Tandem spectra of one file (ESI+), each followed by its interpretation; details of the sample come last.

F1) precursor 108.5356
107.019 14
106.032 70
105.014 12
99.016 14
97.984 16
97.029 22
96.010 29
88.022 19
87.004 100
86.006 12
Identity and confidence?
Not annotated. Observed at 144 s.

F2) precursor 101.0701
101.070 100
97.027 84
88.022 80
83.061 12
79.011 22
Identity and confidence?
C4H9N2O+; most likely C4H8N2O as [M+H]+. No structure assigned. Much of the strong signal is not assigned to this ion. Observed at 146 s.

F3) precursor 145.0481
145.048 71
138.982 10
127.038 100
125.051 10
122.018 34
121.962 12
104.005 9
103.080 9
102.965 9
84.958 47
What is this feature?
Ion formula probably C6H9O4+. Another ion of the same compound would help confirm this. Estimated probability 0.71. Observed at 152 s.
Assigned peaks: 127.038 C6H7O3+ (loss of H2O); 145.048 C6H9O4+ precursor

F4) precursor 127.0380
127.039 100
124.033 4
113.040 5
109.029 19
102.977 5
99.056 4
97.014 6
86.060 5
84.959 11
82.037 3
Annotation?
Ion formula probably C6H7O3+. This scan alone may not settle the call. Observed at 153 s.

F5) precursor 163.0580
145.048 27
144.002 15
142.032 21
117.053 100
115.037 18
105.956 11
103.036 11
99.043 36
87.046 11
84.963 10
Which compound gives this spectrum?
Neutral losses: H2O to 145.048, CH2O2 to 117.053, C2H4O2 to 103.036, CH2O2 + H2O to 99.043. Small ions: 117.053 C5H9O3+. Observed at 159 s.

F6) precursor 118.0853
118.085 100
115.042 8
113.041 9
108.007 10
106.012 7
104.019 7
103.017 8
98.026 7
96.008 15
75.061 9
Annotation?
Ion formula probably C5H12NO2+. This scan alone may not settle the call. Observed at 175 s.

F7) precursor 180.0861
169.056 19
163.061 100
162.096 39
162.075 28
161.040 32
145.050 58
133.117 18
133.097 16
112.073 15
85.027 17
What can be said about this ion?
Ion formula probably C6H14NO5+. The call may need more than this one scan. Observed at 178 s.

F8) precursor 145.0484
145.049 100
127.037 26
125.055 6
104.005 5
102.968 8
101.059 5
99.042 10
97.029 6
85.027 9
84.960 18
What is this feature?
Ion formula probably C6H9O4+. Observed at 185 s.

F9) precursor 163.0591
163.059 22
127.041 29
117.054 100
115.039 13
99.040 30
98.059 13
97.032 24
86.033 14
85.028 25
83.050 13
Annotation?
Neutral losses: CH2O2 to 117.054. Small ions: 117.054 C5H9O3+, 115.039 C5H7O3+. Observed at 195 s.

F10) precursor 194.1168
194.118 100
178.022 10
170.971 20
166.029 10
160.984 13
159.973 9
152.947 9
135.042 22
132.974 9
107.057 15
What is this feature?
Ion formula probably C11H16NO2+. Observed at 199 s.

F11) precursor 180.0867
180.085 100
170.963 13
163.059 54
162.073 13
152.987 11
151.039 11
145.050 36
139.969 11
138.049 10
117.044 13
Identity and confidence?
Ion formula probably C6H14NO5+. Observed at 212 s.

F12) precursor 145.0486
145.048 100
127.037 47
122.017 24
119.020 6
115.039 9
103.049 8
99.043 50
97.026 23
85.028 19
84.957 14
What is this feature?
Neutral losses: CH2O to 115.039, CH2O2 to 99.043, C2H4O2 to 85.028. Small ions: 115.039 C5H7O3+, 103.049 C3H7N2O2+. Observed at 216 s.

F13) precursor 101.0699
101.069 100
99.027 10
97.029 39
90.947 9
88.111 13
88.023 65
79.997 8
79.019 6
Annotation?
C4H9N2O+; most likely C4H8N2O as [M+H]+. No structure assigned. Much of the strong signal is not assigned to this ion. Observed at 224 s.

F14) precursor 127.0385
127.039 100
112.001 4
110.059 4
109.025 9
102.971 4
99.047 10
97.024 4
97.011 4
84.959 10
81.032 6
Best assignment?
Ion formula probably C6H7O3+. Observed at 228 s.

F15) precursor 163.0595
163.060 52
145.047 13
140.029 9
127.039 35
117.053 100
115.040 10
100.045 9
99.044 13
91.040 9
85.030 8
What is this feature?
Ion formula C6H11O5+; adduct and structure open. This scan alone may not settle the call. Estimated probability 0.98. Observed at 228 s.
Assigned peaks: 91.040 C3H7O3+ (loss of C3H4O2); 99.044 C5H7O2+ (loss of CH2O2 + H2O); 115.040 C5H7O3+ (loss of CH4O2); 117.053 C5H9O3+ (loss of CH2O2); 127.039 C6H7O3+ (loss of 2 H2O); 163.060 C6H11O5+ precursor

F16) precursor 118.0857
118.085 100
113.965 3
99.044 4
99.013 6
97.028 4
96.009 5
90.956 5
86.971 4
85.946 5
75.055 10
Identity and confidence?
Ion formula probably C5H12NO2+. Observed at 239 s.

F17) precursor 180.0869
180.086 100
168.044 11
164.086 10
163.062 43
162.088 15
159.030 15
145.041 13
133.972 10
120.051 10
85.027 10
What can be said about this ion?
No annotation. Observed at 245 s.

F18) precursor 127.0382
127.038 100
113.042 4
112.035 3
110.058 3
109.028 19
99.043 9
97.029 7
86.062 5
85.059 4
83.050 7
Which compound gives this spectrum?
Ion formula probably C6H7O3+. Estimated probability 0.76. Observed at 265 s.
Assigned peaks: 83.050 C5H7O+ (loss of CO2); 97.029 C5H5O2+ (loss of CH2O); 99.043 C5H7O2+ (loss of CO); 109.028 C6H5O2+ (loss of H2O); 127.038 C6H7O3+ precursor

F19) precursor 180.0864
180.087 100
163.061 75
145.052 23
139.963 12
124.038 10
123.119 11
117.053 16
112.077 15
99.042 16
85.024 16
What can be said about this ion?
Ion formula probably C6H14NO5+. Observed at 276 s.

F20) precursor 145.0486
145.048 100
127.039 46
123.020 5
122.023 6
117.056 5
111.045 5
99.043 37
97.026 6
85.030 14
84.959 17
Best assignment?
Neutral losses: H2O to 127.039, CH2O2 to 99.043. Observed at 281 s.

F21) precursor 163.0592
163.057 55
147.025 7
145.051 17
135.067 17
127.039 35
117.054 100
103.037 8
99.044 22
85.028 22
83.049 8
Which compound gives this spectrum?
Neutral losses: 2 H2O to 127.039, CH2O2 to 117.054, CH2O2 + H2O to 99.044. Small ions: 117.054 C5H9O3+, 85.028 C4H5O2+. Observed at 291 s.

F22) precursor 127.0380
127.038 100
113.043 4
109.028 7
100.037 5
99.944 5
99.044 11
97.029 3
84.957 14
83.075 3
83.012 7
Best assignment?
Ion formula probably C6H7O3+. May be an in-source fragment. Observed at 291 s.

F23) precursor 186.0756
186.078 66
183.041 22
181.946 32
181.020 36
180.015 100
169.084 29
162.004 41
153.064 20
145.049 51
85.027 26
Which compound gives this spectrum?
Ion formula probably C8H12NO4+. The call may need more than this one scan. Observed at 307 s.

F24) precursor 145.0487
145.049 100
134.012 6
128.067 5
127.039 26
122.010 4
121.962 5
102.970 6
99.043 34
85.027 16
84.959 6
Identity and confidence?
Ion formula probably C6H9O4+. Another ion of the same compound would help confirm this. Estimated probability 0.60. Observed at 315 s.
Assigned peaks: 85.027 C4H5O2+ (loss of C2H4O2); 99.043 C5H7O2+ (loss of CH2O2); 127.039 C6H7O3+ (loss of H2O); 145.049 C6H9O4+ precursor

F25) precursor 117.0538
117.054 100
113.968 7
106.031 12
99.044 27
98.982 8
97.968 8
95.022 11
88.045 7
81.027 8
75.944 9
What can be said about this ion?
Ion formula probably C5H9O3+. May be an in-source fragment. Observed at 320 s.

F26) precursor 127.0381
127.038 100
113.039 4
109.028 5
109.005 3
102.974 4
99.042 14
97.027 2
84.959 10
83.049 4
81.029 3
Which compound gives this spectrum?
Ion formula probably C6H7O3+. This scan alone may not settle the call. Observed at 327 s.

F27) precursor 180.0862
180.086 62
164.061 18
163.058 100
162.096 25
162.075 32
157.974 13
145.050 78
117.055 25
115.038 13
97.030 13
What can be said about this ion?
Ion formula C6H14NO5+; adduct and structure open. Observed at 342 s.

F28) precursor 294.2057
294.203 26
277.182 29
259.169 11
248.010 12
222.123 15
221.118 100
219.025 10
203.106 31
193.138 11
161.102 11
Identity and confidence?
Ion formula probably C17H28NO3+. Observed at 350 s.

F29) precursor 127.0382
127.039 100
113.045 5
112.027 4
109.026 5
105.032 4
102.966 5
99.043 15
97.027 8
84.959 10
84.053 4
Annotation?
Ion formula probably C6H7O3+. Observed at 355 s.

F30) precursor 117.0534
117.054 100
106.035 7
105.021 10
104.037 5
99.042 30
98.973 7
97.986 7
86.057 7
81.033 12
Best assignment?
Ion formula C5H9O3+; adduct and structure open. This scan alone may not settle the call. Observed at 366 s.

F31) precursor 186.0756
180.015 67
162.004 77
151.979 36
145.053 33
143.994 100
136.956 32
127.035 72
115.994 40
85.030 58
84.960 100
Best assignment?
Ion formula probably C8H12NO4+. The call may need more than this one scan. Much of the strong signal is not assigned to this ion. Observed at 367 s.

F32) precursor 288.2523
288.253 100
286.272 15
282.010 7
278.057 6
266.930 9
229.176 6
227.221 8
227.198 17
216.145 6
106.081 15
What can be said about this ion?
Ion formula probably C16H34NO3+. Observed at 372 s.

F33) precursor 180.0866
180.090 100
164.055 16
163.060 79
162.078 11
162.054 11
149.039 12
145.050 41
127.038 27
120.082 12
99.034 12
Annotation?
Neutral losses: NH3 to 163.060, H2O + NH3 to 145.050. Observed at 373 s.

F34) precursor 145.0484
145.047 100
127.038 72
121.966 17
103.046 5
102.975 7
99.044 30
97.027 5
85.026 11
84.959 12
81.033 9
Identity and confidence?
Neutral losses: H2O to 127.038, CH2O2 to 99.044, C2H4O2 to 85.026, CH2O2 + H2O to 81.033. Ranked ion formulas (unconfirmed): C6H9O4+ (score 0.90, explains 42%). If right, neutral C6H8O4, [M+H]+. Assuming C6H9O4+: peaks explained: 127.038 C6H7O3+, 99.044 C5H7O2+, 81.033 C5H5O+. Observed at 377 s.

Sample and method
Organism: Homo sapiens
MS platform: maXis
Run details: blank injection
Material: sputum
Method: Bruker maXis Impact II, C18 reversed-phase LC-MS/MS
Clinical group: cystic fibrosis
Extract: ethyl acetate and methanol
Project: Longitudinal CF Sputum Samples
Keywords: Cystic Fibrosis
Repository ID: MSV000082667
